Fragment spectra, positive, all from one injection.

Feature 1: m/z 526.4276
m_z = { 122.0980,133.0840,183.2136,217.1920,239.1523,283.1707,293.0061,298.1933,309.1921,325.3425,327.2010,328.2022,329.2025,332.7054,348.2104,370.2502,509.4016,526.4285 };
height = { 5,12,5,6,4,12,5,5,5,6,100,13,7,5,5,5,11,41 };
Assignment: Ion formula probably C34H56NO3+. Much of the strong signal is not assigned to this ion. Eluted at 8.4 min.

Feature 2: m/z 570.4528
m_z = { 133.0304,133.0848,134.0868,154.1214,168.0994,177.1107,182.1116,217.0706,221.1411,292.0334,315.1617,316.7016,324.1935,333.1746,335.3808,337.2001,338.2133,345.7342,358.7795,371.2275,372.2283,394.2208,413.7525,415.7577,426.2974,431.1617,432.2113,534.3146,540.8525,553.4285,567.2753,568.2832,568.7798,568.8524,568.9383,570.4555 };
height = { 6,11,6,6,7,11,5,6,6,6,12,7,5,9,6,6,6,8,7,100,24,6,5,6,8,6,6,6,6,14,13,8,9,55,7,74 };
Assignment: Ion formula probably C36H60NO4+. Eluted at 8.4 min.

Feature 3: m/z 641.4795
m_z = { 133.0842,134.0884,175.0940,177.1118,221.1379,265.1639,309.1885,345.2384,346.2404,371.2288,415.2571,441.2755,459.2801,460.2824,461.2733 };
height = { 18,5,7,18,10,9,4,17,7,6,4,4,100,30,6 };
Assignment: Ion C33H69O11+, likely [M+H]+ of C33H68O11; structure open. Likely class: Organooxygen compounds. Estimated probability 0.89. Eluted at 8.4 min.
Annotated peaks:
- 133.0842 C6H13O3+
- 177.1118 C8H17O4+
- 221.1379 C10H21O5+
- 265.1639 C12H25O6+
- 371.2288 C16H35O9+
- 415.2571 C18H39O10+
- 459.2801 C20H43O11+ loss of C13H26
Structure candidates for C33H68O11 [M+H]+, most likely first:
- CCCCCCCCCCCC(C)OCCOCCOCCOCCOCCOCCOCCOCCOCCOCCO: 23%
- C13-Alcohol-10-ethoxylate, CCCCCCCCCCCCCOCCOCCOCCOCCOCCOCCOCCOCCOCCOCCO: 4%
- other: 73%

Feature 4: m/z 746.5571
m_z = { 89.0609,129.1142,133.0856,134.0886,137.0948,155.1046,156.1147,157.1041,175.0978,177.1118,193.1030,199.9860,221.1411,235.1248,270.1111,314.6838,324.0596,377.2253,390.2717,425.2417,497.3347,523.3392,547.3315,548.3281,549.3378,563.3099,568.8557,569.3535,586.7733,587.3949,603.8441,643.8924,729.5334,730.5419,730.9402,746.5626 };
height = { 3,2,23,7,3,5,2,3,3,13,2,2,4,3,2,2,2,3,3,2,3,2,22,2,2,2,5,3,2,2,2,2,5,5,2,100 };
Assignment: Ion formula probably C37H80NO13+. Another ion of the same compound would help confirm this. Estimated probability 0.56. Eluted at 8.4 min.
Annotated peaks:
- 89.0609 C4H9O2+
- 133.0856 C6H13O3+
- 137.0948 C9H13O+
- 175.0978 C8H15O4+
- 177.1118 C8H17O4+
- 193.1030 C15H13+
- 270.1111 C16H16NO3+
- 547.3315 C24H51O13+ loss of C13H29N
- 548.3281 C23H50NO13+ loss of C14H30
- 587.3949 C28H59O12+ loss of C9H21NO
- 729.5334 C37H77O13+ loss of NH3
- 746.5626 precursor

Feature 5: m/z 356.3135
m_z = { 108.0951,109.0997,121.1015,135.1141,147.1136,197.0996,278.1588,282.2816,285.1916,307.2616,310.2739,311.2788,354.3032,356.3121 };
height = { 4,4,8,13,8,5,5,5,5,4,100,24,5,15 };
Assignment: Ion C21H42NO3+, likely [M+H]+ of C21H41NO3; structure open. Estimated probability 0.87. Eluted at 9.2 min.
Annotated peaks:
- 109.0997 C8H13+
- 121.1015 C9H13+
- 282.2816 C18H36NO+ loss of C3H6O2
- 307.2616 C20H35O2+ loss of CH7NO
- 310.2739 C19H36NO2+ loss of C2H6O
- 356.3121 precursor

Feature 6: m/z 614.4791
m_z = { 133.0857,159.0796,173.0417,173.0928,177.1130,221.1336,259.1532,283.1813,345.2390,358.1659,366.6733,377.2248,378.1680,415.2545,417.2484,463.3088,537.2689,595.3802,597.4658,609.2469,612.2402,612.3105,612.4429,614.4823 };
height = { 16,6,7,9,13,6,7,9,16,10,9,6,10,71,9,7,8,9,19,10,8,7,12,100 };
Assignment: Ion formula probably C38H64NO5+. Eluted at 8.3 min.

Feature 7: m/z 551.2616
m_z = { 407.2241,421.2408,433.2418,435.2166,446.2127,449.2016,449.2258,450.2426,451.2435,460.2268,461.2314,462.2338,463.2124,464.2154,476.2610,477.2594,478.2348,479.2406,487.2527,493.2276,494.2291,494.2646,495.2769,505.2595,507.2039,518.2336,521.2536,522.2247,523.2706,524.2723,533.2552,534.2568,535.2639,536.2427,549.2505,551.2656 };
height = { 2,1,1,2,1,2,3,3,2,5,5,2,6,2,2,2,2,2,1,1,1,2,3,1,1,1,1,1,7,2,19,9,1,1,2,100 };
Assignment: Ion formula probably C33H35N4O4+. Estimated probability 0.63. Eluted at 9.2 min.
Annotated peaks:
- 435.2166 C28H27N4O+ loss of C5H8O3
- 449.2016 C28H25N4O2+ loss of C5H10O2
- 449.2258 C30H29N2O2+ loss of C3H6N2O2
- 451.2435 C30H31N2O2+ loss of C3H4N2O2
- 461.2314 C30H29N4O+ loss of C3H6O3
- 463.2124 C29H27N4O2+ loss of C4H8O2
- 478.2348 C32H32NO3+ loss of CH3N3O
- 479.2406 C30H31N4O2+ loss of C3H4O2
- 487.2527 C32H31N4O+ loss of CH2O2 + H2O
- 493.2276 C30H29N4O3+ loss of C3H6O
- 494.2291 C32H32NO4+ loss of CH3N3
- 495.2769 C31H35N4O2+ loss of C2O2
- 505.2595 C32H33N4O2+ loss of CH2O2
- 507.2039 C30H27N4O4+ loss of C3H8
- 521.2536 C32H33N4O3+ loss of CH2O
- 523.2706 C32H35N4O3+ loss of CO
- 533.2552 C33H33N4O3+ loss of H2O
- 551.2656 precursor

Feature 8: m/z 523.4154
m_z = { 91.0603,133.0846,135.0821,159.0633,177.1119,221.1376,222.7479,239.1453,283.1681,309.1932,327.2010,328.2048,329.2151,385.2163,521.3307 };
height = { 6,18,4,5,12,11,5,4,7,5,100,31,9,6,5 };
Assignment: Ion C28H59O8+, likely [M+H]+ of C28H58O8; structure open. Likely class: Organooxygen compounds. Estimated probability 0.83. Eluted at 9.2 min.
Annotated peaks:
- 135.0821 C9H11O+
- 309.1932 C14H29O7+
- 327.2010 C14H31O8+ loss of C14H28

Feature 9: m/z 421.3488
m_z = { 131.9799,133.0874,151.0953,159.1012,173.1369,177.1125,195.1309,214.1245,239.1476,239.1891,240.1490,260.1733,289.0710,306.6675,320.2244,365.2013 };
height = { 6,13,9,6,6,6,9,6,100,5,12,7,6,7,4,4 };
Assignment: Ion formula probably C23H49O6+. Another ion of the same compound would help confirm this. Estimated probability 0.58. Eluted at 8.7 min.
Annotated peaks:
- 151.0953 C6H15O4+
- 159.1012 C8H15O3+
- 239.1476 C10H23O6+ loss of C13H26

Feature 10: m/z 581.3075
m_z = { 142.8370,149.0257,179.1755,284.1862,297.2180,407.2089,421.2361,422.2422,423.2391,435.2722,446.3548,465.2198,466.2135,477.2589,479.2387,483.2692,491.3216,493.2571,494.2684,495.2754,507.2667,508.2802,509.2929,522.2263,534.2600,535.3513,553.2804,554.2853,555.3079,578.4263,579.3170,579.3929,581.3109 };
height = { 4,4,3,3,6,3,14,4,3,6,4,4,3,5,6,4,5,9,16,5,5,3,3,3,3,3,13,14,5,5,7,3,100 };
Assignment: Ion formula probably C35H41N4O4+. A better scan would help confirm this. Estimated probability 0.70. Eluted at 8.7 min.
Annotated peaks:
- 284.1862 C15H26NO4+
- 465.2198 C30H29N2O3+ loss of C5H12N2O
- 477.2589 C32H33N2O2+ loss of C3H8N2O2
- 483.2692 C31H35N2O3+ loss of C4H6N2O
- 491.3216 C33H39N4+ loss of C2H2O4
- 493.2571 C31H33N4O2+ loss of C4H8O2
- 494.2684 C33H36NO3+ loss of C2H5N3O
- 495.2754 C31H35N4O2+ loss of C4H6O2
- 507.2667 C33H35N2O3+ loss of C2H6N2O
- 508.2802 C34H38NO3+ loss of CH3N3O
- 509.2929 C32H37N4O2+ loss of C3H4O2
- 553.2804 C33H37N4O4+ loss of C2H4
- 581.3109 precursor

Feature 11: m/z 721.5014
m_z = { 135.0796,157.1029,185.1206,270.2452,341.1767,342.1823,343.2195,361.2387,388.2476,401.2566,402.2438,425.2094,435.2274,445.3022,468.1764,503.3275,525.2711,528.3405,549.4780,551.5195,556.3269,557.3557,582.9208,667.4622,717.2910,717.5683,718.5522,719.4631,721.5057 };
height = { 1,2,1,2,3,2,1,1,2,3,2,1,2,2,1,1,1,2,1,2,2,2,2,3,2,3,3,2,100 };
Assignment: Ion formula probably C38H74O10P+. A better scan would help confirm this. Eluted at 8.9 min.

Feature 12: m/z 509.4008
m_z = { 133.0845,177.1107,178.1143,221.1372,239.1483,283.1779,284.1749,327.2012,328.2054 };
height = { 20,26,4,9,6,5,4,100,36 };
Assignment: Ion C27H57O8+, likely [M+H]+ of C27H56O8; structure open. Estimated probability 0.84. Eluted at 8.6 min.
Annotated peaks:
- 239.1483 C10H23O6+
- 283.1779 C12H27O7+
- 327.2012 C14H31O8+ loss of C13H26
Structure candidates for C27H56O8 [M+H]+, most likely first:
- CCCCC(CCCC)(CCCC)OCCOCCOCCOCCOCCOCCOCCO: 10%
- CCCCCCCCCCCC(C)OCCOCCOCCOCCOCCOCCOCCO (in silico): 8%
- CCCCCCCC(CCCCC)OCCOCCOCCOCCOCCOCCOCCO: 6%
- other: 76%

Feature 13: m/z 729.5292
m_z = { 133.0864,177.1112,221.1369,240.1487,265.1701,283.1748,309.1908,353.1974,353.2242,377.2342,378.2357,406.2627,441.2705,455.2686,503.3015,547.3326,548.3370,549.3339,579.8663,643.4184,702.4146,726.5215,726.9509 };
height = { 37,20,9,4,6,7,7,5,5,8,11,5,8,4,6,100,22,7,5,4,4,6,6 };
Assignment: Ion C37H77O13+, likely [M+H]+ of C37H76O13; structure open. Likely class: Organooxygen compounds. Estimated probability 0.78. Eluted at 8.4 min.
Annotated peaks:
- 133.0864 C6H13O3+
- 177.1112 C8H17O4+
- 221.1369 C10H21O5+
- 283.1748 C12H27O7+
- 309.1908 C14H29O7+
- 353.1974 C19H29O6+
- 353.2242 C27H29+
- 377.2342 C22H33O5+
- 441.2705 C20H41O10+
- 503.3015 C22H47O12+
- 547.3326 C24H51O13+ loss of C13H26
Structure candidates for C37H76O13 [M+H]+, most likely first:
- CCCCCCCCCCCC(C)OCCOCCOCCOCCOCCOCCOCCOCCOCCOCCOCCOCCO (in silico): 12%
- CCCCCCCCCCCCCOCCOCCOCCOCCOCCOCCOCCOCCOCCOCCOCCOCCO: 8%
- CCCCCCCC(CCCCC)OCCOCCOCCOCCOCCOCCOCCOCCOCCOCCOCCOCCO: 4%
- CCCCCCC(CCCCC)COCCOCCOCCOCCOCCOCCOCCOCCOCCOCCOCCOCCO: 3%
- other: 73%

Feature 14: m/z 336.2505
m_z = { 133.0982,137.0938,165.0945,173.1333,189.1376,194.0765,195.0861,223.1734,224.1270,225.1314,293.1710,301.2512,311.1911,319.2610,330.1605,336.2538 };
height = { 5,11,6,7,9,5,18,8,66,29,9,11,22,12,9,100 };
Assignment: Ion formula probably C20H34NO3+. Eluted at 9.2 min.

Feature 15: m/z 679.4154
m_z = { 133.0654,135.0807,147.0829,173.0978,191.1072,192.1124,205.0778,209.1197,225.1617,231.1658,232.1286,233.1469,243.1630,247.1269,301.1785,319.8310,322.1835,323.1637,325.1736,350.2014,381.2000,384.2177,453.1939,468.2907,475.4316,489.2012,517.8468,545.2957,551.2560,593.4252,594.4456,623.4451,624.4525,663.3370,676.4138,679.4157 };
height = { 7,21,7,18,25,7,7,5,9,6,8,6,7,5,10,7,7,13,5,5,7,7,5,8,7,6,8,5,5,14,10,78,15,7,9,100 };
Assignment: Ion formula probably C39H60NaO8+. Another ion of the same compound would help confirm this. Eluted at 9.7 min.

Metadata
Organism or sample type: Cyanobacteria
Instrument: maXis
Preparation in this study: Crude extracts of field-collected cyanobacteria analysed by LC-MS/MS on a Bruker maXis instrument.
Study design: A crude extract library of field-collected marine cyanobacteria from Panama and the Red Sea, profiled by LC-MS/MS for natural product discovery. Each run is a different field collection, with no designed comparison between groups.
Sample: material: field-collected marine cyanobacteria crude extract; method: maXis LC-MS/MS
Project: Marine Cyanobacteria of Panamanian and Red Sea Origin
